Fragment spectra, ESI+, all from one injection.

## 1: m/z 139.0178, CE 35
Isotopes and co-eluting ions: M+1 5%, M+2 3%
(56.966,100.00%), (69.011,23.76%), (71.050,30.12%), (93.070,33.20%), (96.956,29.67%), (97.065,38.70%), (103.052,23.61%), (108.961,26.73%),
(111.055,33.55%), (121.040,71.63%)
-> Not annotated. RT = 1.9 min

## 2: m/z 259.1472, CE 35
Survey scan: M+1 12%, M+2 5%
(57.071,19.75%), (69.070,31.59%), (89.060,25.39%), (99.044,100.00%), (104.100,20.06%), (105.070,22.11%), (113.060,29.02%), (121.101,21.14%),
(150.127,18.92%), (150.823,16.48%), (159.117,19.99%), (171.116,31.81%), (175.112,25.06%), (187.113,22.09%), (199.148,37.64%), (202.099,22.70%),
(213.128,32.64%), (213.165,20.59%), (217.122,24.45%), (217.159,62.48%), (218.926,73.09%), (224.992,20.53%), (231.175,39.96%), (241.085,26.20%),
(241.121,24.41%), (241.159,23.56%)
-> Fragments with one fitting formula: 159.117 C12H15+, 121.101 C9H13+, 113.060 C6H9O2+, 105.070 C8H9+, 99.044 C5H7O2+, 89.060 C4H9O2+, 69.070 C5H9+. RT = 1.9 min

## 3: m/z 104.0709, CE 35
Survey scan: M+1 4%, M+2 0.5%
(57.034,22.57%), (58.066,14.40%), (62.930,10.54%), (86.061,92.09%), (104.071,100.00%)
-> [M+H]+ of C4H9NO2, probably 3-aminoisobutanoic acid, CC(CN)C(=O)O. Confidence 0.80. RT = 1.7 min.
Peak formulas, by exact mass: 104.071 precursor; 86.061 C4H8NO+ loss of H2O; 58.066 C3H8N+ loss of CH2O2; 57.034 C3H5O+ loss of CH5NO
Possible structures for C4H9NO2 [M+H]+ (probability): 3-aminoisobutanoic acid, CC(CN)C(=O)O: 80%; something else: 20%

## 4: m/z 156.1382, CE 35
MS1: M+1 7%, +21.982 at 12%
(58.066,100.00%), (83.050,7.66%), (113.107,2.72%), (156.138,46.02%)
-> [M+H]+ of C9H17NO, probably Triacetonamine, CC1(C)CC(=O)CC(C)(C)N1. Class: Piperidines. Confidence 0.85. RT = 1.8 min.
Peak formulas, by exact mass: 156.138 precursor; 83.050 C5H7O+ loss of C4H11N; 58.066 C3H8N+ loss of C6H10O
Possible structures for C9H17NO [M+H]+ (probability): Triacetonamine, CC1(C)CC(=O)CC(C)(C)N1: 85%; something else: 15%

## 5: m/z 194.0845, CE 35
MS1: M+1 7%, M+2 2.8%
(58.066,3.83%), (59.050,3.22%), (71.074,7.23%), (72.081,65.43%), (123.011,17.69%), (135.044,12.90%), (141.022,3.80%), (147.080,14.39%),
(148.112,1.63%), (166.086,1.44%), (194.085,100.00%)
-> Tentative composition C7H16NO3S+. Confidence 0.77. RT = 1.9 min.
Peak formulas, by exact mass: 194.085 precursor; 123.011 C3H7O3S+ loss of C4H9N; 72.081 C4H10N+; 59.050 C3H7O+; 58.066 C3H8N+

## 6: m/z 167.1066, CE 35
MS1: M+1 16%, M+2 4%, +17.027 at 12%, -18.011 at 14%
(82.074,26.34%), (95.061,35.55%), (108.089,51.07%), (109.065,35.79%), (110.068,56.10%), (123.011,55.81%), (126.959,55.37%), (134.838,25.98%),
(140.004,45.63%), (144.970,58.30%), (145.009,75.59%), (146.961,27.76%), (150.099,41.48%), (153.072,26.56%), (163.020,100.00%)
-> Ion formula C10H15O2+; adduct and structure open. A better scan would help confirm this. Some main peaks are unassigned, so the spectrum may be mixed. RT = 2.0 min

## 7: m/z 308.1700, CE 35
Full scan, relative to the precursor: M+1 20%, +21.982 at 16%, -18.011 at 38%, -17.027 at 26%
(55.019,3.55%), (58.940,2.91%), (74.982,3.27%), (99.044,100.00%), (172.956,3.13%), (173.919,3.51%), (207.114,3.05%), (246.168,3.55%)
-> Likely formula C13H22O7 ([M+NH4]+, ion C13H26NO7+). Class: Carboxylic acids and derivatives. A better scan would help confirm this. Confidence 0.92. RT = 1.9 min.
Peak formulas, by exact mass: 99.044 C5H7O2+

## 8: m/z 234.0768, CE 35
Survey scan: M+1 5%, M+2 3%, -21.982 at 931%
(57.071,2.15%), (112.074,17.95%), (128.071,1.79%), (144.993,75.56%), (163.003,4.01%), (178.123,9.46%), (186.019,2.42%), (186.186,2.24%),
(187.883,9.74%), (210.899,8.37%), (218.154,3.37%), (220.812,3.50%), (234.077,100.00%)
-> [M+Na]+ of C7H17NO4S; best candidate, uncertain: C[N+](C)(CCO)CCCS(=O)(=O)[O-]. Class: Organic sulfonic acids and derivatives. Confidence 0.54. RT = 2.1 min.
Peak formulas, by exact mass: 234.077 precursor; 163.003 C3H8NaO4S+ loss of C4H9N; 144.993 C3H6NaO3S+ loss of C4H11NO; 112.074 C4H11NNaO+
Possible structures for C7H17NO4S [M+Na]+ (probability): C[N+](C)(CCO)CCCS(=O)(=O)[O-]: 54%; something else: 46%

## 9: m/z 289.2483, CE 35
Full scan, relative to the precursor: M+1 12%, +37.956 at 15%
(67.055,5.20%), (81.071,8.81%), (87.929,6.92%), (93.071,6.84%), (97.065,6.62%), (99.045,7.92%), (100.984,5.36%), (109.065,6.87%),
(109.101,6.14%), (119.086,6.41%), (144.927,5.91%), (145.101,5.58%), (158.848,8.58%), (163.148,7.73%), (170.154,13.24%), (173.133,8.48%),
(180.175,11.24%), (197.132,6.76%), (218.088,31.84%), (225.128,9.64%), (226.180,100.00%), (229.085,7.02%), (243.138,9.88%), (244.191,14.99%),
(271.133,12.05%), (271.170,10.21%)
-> Neutral losses: C2H7N to 244.191. Fragments with one fitting formula: 170.154 C10H20NO+, 81.071 C6H9+. RT = 1.9 min

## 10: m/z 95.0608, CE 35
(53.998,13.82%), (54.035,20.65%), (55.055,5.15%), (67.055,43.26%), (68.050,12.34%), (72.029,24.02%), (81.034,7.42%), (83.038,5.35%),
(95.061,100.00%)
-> Not annotated. The spectrum may be mixed. RT = 1.8 min

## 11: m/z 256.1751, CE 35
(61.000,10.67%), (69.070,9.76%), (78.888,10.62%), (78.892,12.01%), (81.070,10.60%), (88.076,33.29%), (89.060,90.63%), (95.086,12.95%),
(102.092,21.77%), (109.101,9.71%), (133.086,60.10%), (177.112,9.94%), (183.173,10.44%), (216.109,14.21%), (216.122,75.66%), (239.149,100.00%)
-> Tentative composition C10H26NO6+. Confidence 0.61. The spectrum may be mixed. RT = 1.9 min.
Peak formulas, by exact mass: 239.149 C10H23O6+ loss of NH3; 177.112 C8H17O4+ loss of C2H9NO2; 133.086 C6H13O3+; 109.101 C8H13+; 102.092 C5H12NO+; 95.086 C7H11+; 89.060 C4H9O2+; 88.076 C4H10NO+; 81.070 C6H9+; 69.070 C5H9+
Possible structures for C10H22O6 [M+NH4]+ (probability): pentaethylene glycol, OCCOCCOCCOCCOCCO: 13%; something else: 87%

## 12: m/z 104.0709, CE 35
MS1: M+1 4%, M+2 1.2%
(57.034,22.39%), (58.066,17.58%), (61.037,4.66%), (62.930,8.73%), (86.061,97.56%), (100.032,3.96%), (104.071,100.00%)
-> [M+H]+ of C4H9NO2, probably 3-aminoisobutanoic acid, CC(CN)C(=O)O. Confidence 0.80. RT = 2.1 min.
Peak formulas, by exact mass: 104.071 precursor; 86.061 C4H8NO+ loss of H2O; 58.066 C3H8N+ loss of CH2O2; 57.034 C3H5O+ loss of CH5NO
Possible structures for C4H9NO2 [M+H]+ (probability): 3-aminoisobutanoic acid, CC(CN)C(=O)O: 80%; something else: 20%

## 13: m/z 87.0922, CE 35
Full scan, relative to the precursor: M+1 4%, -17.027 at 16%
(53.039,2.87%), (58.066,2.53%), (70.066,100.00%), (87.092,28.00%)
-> Likely formula C4H10N2 ([M+H]+, ion C4H11N2+). Confidence 0.85. RT = 1.9 min.
Peak formulas, by exact mass: 87.092 precursor; 70.066 C4H8N+ loss of NH3
Possible structures for C4H10N2 [M+H]+ (probability): 2-methylprop-1-ene-1,1-diamine, CC(C)=C(N)N: 11%; 1-imino-2-methylpropan-2-amine, CC(C)(N)C=N: 4%; but-3-ene-1,1-diamine, C=CCC(N)N: 4%; 2-(methylideneamino)propan-2-amine, C=NC(C)(C)N: 4%; pyrrolidin-3-amine, NC1CCNC1: 3%; something else: 74%

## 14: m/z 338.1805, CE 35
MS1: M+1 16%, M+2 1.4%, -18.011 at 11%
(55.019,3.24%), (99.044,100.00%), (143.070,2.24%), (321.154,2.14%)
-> [M+NH4]+ of C14H24O8; best candidate, uncertain: C=CC(=O)OCCOCCOCCOCCOCCC(=O)O. Confidence 0.67. RT = 2.0 min.
Peak formulas, by exact mass: 99.044 C5H7O2+
Possible structures for C14H24O8 [M+NH4]+ (probability): C=CC(=O)OCCOCCOCCOCCOCCC(=O)O: 67%; C=C1C(=O)OCCOCCOCCOCCOCCOC1O (in silico): 3%; something else: 30%

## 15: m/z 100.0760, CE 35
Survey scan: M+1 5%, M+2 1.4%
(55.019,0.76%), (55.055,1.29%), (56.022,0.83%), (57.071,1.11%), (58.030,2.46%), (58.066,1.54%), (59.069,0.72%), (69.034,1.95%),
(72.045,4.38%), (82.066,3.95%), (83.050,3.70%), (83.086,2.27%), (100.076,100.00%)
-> Likely formula C5H9NO ([M+H]+, ion C5H10NO+). Confidence 0.87. RT = 2.0 min.
Peak formulas, by exact mass: 100.076 precursor; 83.050 C5H7O+ loss of NH3; 82.066 C5H8N+ loss of H2O; 72.045 C3H6NO+ loss of C2H4; 69.034 C4H5O+ loss of CH5N; 58.066 C3H8N+ loss of C2H2O; 58.030 C2H4NO+ loss of C3H6; 57.071 C4H9+ loss of HNCO; 55.055 C4H7+ loss of CH3NO; 55.019 C3H3O+ loss of C2H7N
Possible structures for C5H9NO [M+H]+ (probability): Butyl isocyanate, CCCCN=C=O: 16%; 4-ethylazetidin-2-one, CCC1CC(=O)N1: 7%; something else: 77%

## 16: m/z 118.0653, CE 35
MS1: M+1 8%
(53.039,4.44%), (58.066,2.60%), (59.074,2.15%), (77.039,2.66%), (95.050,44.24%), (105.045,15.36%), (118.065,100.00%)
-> Tentative composition C8H8N+. RT = 2.0 min

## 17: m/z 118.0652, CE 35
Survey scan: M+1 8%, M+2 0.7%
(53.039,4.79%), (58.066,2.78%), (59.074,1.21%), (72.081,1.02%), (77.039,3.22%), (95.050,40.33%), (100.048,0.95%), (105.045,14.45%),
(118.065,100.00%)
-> Tentative composition C8H8N+. RT = 1.8 min

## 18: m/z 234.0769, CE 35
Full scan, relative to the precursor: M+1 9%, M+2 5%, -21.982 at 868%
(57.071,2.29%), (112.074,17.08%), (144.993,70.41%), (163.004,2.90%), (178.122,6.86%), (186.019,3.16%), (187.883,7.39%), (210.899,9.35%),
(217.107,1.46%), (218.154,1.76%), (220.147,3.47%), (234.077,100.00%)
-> [M+Na]+ of C7H17NO4S; best candidate, uncertain: C[N+](C)(CCO)CCCS(=O)(=O)[O-]. Class: Organic sulfonic acids and derivatives. Confidence 0.54. RT = 1.9 min.
Peak formulas, by exact mass: 234.077 precursor; 163.004 C3H8NaO4S+ loss of C4H9N; 144.993 C3H6NaO3S+ loss of C4H11NO; 112.074 C4H11NNaO+
Possible structures for C7H17NO4S [M+Na]+ (probability): C[N+](C)(CCO)CCCS(=O)(=O)[O-]: 54%; something else: 46%

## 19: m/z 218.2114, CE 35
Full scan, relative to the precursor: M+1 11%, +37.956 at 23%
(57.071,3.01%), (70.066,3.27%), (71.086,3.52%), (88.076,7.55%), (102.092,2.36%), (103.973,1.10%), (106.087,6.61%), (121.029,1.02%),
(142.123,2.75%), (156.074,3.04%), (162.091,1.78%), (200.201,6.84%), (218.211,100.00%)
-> [M+H]+ of C12H27NO2; best candidate, uncertain: 2-[2-hydroxyethyl(octyl)amino]ethanol, CCCCCCCCN(CCO)CCO. Class: Organonitrogen compounds. Confidence 0.57. RT = 1.9 min.
Peak formulas, by exact mass: 218.211 precursor; 200.201 C12H26NO+ loss of H2O; 106.087 C4H12NO2+; 102.092 C5H12NO+; 88.076 C4H10NO+; 71.086 C5H11+; 70.066 C4H8N+; 57.071 C4H9+
Possible structures (probability): 2-[2-hydroxyethyl(octyl)amino]ethanol, CCCCCCCCN(CCO)CCO as [M+H]+: 57%; Dodecanoic acid, CCCCCCCCCCCC(=O)O as [M+NH4]+: 7%; something else: 36%

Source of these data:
Instrument: Q Exactive
Setting: Puget Sound seawater, 8 m depth, summer
Treatment: 13C7,15N-labelled homarine
Method: HILIC positive mode DDA
Material: marine particulate matter on filter
Time: 12 hours
Latitude and longitude as deposited: 48.15 N, 123.01 W
Dose: 90 nM
Project: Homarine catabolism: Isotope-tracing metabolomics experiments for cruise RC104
